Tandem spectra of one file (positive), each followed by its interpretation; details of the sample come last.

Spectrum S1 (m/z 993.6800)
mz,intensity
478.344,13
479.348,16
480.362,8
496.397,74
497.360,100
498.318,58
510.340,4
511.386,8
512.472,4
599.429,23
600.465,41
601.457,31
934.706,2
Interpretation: Ion formula probably C48H101N2O14P2+. The selected precursor is its M+2 isotope peak. Retention 7.6 min.

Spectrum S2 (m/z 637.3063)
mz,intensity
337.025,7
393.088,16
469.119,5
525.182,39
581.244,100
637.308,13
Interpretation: Losses from the precursor: C4H8 to 581.244. Ion formula probably C33H51O8P2+. Another ion of the same compound would help confirm this. Retention 7.9 min.

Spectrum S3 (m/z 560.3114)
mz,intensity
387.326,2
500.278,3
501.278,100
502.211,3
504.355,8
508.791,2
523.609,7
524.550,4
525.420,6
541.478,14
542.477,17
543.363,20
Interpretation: Ion formula C26H52KNO7P+; adduct and structure open. A better scan would help confirm this. Retention 7.9 min.

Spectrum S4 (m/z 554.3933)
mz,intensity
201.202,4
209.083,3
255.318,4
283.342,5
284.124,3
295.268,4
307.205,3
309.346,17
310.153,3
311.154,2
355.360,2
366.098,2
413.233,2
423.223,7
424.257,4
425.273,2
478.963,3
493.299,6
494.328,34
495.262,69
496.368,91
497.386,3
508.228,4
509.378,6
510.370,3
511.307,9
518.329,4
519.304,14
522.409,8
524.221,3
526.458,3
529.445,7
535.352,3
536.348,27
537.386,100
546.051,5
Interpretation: Ion formula probably C26H57N3O7P+. A better scan would help confirm this. Retention 7.7 min.

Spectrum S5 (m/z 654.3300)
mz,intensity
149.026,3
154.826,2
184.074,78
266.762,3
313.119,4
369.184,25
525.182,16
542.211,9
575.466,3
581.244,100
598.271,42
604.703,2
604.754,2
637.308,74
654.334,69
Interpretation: Fragment formulas: 637.308 C33H51O8P2+, 598.271 C29H46NO8P2+, 581.244 C29H43O8P2+, 525.182 C25H35O8P2+, 369.184 C19H30O5P+, 184.074 C5H15NO4P+. Ion formula probably C33H54NO8P2+. Retention 7.9 min.

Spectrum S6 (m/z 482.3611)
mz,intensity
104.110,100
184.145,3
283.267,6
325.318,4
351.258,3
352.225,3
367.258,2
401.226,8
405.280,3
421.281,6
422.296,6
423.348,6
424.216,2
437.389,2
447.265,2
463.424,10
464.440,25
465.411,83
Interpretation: Ion formula C24H53NO6P+; adduct and structure open. A better scan would help confirm this. Some main peaks are unassigned, so the spectrum may be mixed. Retention 8.4 min.

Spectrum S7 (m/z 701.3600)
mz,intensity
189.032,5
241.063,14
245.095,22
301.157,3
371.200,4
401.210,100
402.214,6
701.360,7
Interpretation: Fragment formulas: 401.210 C20H34O6P+, 245.095 C11H18O4P+, 241.063 C11H14O4P+, 189.032 C7H10O4P+. Ion formula probably C35H59O10P2+. Retention 8.5 min.

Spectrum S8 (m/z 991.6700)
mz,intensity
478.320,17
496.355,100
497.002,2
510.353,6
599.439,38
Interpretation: Ion formula C48H101N2O14P2+; adduct and structure open. A better scan would help confirm this. Retention 7.7 min.

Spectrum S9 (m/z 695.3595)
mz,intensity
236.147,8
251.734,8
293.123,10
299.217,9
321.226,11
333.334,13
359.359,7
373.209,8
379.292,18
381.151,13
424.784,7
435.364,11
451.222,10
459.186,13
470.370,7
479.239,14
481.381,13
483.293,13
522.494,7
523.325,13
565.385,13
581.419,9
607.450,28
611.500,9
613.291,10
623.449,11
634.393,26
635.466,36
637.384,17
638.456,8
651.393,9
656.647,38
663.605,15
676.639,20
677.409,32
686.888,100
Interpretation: Ion formula probably C35H57N2O8P2+. Another ion of the same compound would help confirm this. Some main peaks are unassigned, so the spectrum may be mixed. Retention 7.9 min.

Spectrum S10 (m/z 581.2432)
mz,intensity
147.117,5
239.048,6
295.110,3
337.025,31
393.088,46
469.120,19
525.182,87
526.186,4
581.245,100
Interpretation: Losses from the precursor: C4H8 to 525.182. Small ions: 147.117 C11H15+. Tentative formulas, best first: C23H42NaO15+ (97% of fragment height). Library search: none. Retention 7.9 min.

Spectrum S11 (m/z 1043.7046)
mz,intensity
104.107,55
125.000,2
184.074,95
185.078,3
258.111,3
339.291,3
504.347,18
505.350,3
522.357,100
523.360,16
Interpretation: Fragments: 184.074 C5H15NO4P+, 104.107 C5H14NO+. Ion formula C52H105N2O14P2+; adduct and structure open. Likely class: Glycerophospholipids. Retention 7.8 min.

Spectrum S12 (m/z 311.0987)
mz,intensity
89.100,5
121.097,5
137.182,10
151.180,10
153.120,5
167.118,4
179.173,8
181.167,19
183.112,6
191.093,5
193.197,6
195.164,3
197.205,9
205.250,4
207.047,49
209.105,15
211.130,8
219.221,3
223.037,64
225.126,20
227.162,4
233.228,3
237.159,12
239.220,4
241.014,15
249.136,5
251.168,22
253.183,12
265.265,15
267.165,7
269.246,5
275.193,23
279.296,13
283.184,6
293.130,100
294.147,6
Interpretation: Reads as siloxane background ion. A better scan would help confirm this. Retention 8.4 min.

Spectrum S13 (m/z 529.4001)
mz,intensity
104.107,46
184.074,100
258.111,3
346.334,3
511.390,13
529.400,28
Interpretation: Losses from the precursor: H2O to 511.390. Small ions: 104.107 C5H14NO+. Tentative formulas, best first: C25H58N2O7P+ (100% of fragment height). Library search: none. Retention 7.7 min.

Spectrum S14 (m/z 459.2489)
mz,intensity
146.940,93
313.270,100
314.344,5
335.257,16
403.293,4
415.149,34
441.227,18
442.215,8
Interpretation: Ion formula probably C21H41NaO7P+. A better scan would help confirm this. Retention 7.6 min.

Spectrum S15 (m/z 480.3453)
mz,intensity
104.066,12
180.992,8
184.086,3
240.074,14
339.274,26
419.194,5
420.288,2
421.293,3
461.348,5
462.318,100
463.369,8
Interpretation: Ion formula C24H51NO6P+; adduct and structure open. A better scan would help confirm this. Retention 8.2 min.

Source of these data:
MS platform: LTQ Velos ETD
Run type: pooled QC
Method: LC-MS/MS lipidomics positive mode
Study: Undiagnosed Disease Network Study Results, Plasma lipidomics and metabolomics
